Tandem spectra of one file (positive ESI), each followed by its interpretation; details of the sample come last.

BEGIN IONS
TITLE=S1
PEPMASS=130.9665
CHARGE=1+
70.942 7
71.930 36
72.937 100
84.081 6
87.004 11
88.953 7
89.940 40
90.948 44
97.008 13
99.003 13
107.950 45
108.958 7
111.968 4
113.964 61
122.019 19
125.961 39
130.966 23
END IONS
Reads as inorganic or metal-containing ion. Estimated probability 0.80. RT = 70 s

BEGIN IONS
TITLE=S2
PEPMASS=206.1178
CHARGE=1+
51.992 4
75.913 4
134.096 15 C9H12N+ (C3H4O2 lost)
206.118 100 C12H16NO2+ precursor
END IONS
Likely formula C12H15NO2 ([M+H]+, ion C12H16NO2+). Estimated probability 0.88. RT = 67 s.
Possible structures for C12H15NO2 [M+H]+ (probability): 2-(5-ethyl-2-pyridinyl)ethyl prop-2-enoate, C=CC(=O)OCCc1ccc(CC)cn1 (31%) | none of these (69%)

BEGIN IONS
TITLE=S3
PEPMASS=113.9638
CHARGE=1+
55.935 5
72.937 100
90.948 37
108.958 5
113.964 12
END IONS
Reads as iron adduct ion (FeC2H4NO+). Estimated probability 0.96. RT = 94 s

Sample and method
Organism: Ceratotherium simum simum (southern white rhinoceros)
Instrument: Q Exactive
Study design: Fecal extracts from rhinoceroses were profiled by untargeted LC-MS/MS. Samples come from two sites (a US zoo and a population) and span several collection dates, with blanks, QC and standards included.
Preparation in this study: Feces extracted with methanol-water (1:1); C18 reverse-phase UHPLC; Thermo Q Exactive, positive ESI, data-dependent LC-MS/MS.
Setting: zoo
Method: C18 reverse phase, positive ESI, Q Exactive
Sex: female
Health: healthy
Extract: methanol-water (1:1)
Latitude and longitude as deposited: 32.88 N, 117.23 W
Material: feces
Title: SD Zoo - Rhino fecal samples 2019
Repository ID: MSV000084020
